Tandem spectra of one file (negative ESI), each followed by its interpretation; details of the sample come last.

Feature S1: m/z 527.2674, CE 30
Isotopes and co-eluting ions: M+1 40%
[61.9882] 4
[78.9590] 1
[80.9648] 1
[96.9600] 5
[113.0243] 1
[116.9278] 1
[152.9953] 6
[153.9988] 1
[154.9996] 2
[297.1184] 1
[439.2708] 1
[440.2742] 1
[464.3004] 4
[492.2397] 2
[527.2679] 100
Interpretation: Best ion formula, uncertain: C27H43O8S-. Another ion of the same compound would help confirm this. Retention 272 s.

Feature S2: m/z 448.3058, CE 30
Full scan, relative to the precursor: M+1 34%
[74.0248] 6 "C2H4NO2-"
[359.2576] 9 "C23H35O3- loss of C3H7NO2"
[377.2695] 8 "C23H37O4- loss of C3H5NO"
[403.2472] 100 "C24H35O5- loss of C2H7N"
[448.3056] 30 "precursor"
Interpretation: [M-H]- of C26H43NO5; a weak lead is Glycoursodeoxycholic acid, CC(CCC(=O)NCC(=O)O)C1CCC2C3C(O)CC4CC(O)CCC4(C)C3CCC12C or something close to it. (p = 0.60). Retention 273 s.

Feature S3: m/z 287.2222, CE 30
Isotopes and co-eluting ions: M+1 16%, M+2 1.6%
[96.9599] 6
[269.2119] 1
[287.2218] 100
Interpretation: Best ion formula, uncertain: C16H31O4-. Retention 274 s.

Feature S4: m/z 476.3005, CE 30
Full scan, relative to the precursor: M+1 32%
[52.9200] 1
[52.9233] 4
[88.0402] 5 "C3H6NO2-"
[476.3028] 100 "precursor"
Interpretation: Likely formula C27H43NO6 ([M-H]-, ion C27H42NO6-). (p = 0.82). Retention 267 s.
Candidates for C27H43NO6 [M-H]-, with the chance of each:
- CC(NC(=O)CCC(C)C1CCC2C3C(O)CC4CC(O)CCC4(C)C3CC(=O)C12C)C(=O)O (in silico), p=9%
- CC(CCC(=O)N(C)CC(=O)O)C1CCC2C3C(O)CC4CC(=O)CCC4(C)C3CC(O)C12C (in silico), p=3%
- CC(NC(=O)CCC(C)C1CCC2C3C(=O)C(O)C4CC(O)CCC4(C)C3CCC12C)C(=O)O (in silico), p=3%
- other, p=85%

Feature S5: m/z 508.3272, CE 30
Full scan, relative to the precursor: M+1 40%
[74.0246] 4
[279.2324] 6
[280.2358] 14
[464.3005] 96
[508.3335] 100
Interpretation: Formula candidates: C28H46NO7-, score 0.78. The first would be C28H47NO7 as [M-H]-. Under C28H46NO7-: fragment formulas: 464.3005 C26H42NO6-, 279.2324 C18H31O2-, 74.0246 C2H4NO2-. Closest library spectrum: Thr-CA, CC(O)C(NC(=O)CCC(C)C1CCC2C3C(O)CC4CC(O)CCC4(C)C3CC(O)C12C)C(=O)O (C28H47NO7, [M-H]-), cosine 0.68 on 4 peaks; too weak to name it. Retention 269 s.

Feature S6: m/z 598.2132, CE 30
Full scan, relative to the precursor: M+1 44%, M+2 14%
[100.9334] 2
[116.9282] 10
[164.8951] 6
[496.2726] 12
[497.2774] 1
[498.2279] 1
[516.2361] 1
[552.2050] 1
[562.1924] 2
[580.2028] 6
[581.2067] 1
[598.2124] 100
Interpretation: Losses from the precursor: H2O to 580.2028, 2 H2O to 562.1924. Retention 276 s.

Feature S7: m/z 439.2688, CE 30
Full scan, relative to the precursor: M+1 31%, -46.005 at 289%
[78.9591] 4
[80.9652] 11
[127.0402] 4 "C6H7O3-"
[152.9954] 6
[359.0195] 8
[393.2634] 100 "C23H37O5- loss of CH2O2"
Interpretation: Best ion formula, uncertain: C24H39O7-. Class: Steroids and steroid derivatives. (p = 0.78). Retention 278 s.

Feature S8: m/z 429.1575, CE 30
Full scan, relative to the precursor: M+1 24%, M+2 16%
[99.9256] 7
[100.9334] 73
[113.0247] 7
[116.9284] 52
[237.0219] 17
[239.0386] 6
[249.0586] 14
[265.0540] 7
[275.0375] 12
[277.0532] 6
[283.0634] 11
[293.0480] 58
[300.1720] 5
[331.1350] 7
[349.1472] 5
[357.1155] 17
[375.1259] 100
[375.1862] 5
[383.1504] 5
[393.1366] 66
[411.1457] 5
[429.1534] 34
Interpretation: Losses from the precursor: 2 H2O to 393.1366, 3 H2O to 375.1259. Retention 270 s.

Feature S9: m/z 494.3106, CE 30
[54.9149] 6
[54.9186] 38
[54.9211] 5
[54.9246] 20
[74.0249] 5 "C2H4NO2-"
[104.0352] 15 "C3H6NO3-"
[297.1179] 4
[432.3108] 18 "C26H42NO4- loss of CH2O3"
[464.3006] 100 "C26H42NO6- loss of CH2O"
[465.3046] 6
[476.3001] 6 "C27H42NO6- loss of H2O"
Interpretation: [M-H]- of C27H45NO7; probably Ser-CA, CC(CCC(=O)NC(CO)C(=O)O)C1CCC2C3C(O)CC4CC(O)CCC4(C)C3CC(O)C12C or a near isomer. (p = 0.88) The spectrum may be mixed. Retention 264 s.

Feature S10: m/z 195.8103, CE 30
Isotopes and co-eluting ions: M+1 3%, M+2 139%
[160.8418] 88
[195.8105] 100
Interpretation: Reads as inorganic or metal-containing ion. (p = 0.80). Retention 267 s.

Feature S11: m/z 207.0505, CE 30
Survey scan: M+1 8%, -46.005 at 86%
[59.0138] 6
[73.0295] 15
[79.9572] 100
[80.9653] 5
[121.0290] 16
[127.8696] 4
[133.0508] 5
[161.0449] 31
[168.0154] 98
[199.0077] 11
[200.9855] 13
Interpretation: The ion is C7H11O7-. Much of the strong signal is not assigned to this ion. Retention 274 s.

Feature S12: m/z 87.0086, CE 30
[41.0032] 1 "C2HO- loss of CH2O2"
[43.0189] 7 "C2H3O- loss of CO2"
[72.6772] 1
[84.3780] 1
[87.0086] 100 "precursor"
Interpretation: The ion is C3H3O3-. (p = 1.00). Retention 270 s.

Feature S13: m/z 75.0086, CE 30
[47.0137] 1 "CH3O2- loss of CO"
[72.9930] 1
[75.0086] 100 "precursor"
Interpretation: Likely formula C2H4O3 ([M-H]-, ion C2H3O3-). A better scan would help confirm this. (p = 0.87). Retention 277 s.
Candidates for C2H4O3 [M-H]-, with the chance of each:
- Glycolic acid, O=C(O)CO, p=43%
- Peracetic acid, CC(=O)OO, p=11%
- oxirane-2,3-diol, OC1OC1O, p=8%
- other, p=38%

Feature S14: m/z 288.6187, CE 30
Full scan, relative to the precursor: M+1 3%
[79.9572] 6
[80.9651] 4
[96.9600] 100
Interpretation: Reads as inorganic or metal-containing ion. (p = 0.80). Retention 277 s.

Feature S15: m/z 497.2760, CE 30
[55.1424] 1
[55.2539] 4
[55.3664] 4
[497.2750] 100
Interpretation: Best ion formula, uncertain: C26H41O9-. Another ion of the same compound would help confirm this. Retention 266 s.

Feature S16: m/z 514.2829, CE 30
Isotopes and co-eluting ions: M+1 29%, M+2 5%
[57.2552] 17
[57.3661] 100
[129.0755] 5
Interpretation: Best ion formula, uncertain: C26H44NO7S-. A better scan would help confirm this. Much of the strong signal is not assigned to this ion. Retention 265 s.

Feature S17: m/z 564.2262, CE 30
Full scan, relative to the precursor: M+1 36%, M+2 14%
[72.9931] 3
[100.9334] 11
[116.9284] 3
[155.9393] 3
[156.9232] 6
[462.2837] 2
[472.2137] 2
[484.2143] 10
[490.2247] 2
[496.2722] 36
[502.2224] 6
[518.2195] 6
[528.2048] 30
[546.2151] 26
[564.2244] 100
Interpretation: Losses from the precursor: H2O to 546.2151, 2 H2O to 528.2048. Retention 272 s.

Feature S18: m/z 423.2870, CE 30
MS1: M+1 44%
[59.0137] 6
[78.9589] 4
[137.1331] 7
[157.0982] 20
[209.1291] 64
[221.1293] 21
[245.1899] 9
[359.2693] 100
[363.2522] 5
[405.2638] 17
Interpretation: No annotation. Retention 268 s.

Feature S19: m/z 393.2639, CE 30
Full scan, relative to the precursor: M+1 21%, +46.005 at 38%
[80.9651] 1
[311.2220] 2 "C18H31O4- loss of C5H6O"
[393.2630] 100 "precursor"
Interpretation: Best ion formula, uncertain: C23H37O5-. (p = 0.60). Retention 278 s.

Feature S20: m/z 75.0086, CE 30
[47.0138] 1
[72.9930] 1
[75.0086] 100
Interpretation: Best ion formula, uncertain: C2H3O3-. May be an in-source fragment. Retention 265 s.

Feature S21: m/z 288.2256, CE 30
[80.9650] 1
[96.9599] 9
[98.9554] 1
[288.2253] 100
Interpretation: The ion is C16H31O4-. What was isolated is the M+1 isotope of that ion. The spectrum may be mixed. Retention 275 s.

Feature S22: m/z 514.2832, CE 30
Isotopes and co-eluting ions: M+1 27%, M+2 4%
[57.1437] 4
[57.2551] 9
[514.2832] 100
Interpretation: Best ion formula, uncertain: C26H44NO7S-. A better scan would help confirm this. Retention 273 s.

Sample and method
Species: Mus musculus
Acquired on: Thermo Orbitrap Exploris 120
Preparation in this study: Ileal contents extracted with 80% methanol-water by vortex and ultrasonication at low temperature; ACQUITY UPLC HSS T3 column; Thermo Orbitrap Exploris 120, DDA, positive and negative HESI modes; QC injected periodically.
Dose: 12 mg/kg
Strain: C57BL/6J
Extract: 80% methanol-water
Material: ileal contents
Treatment: sodium fluoride (gavage)
Time: 8 weeks
Project: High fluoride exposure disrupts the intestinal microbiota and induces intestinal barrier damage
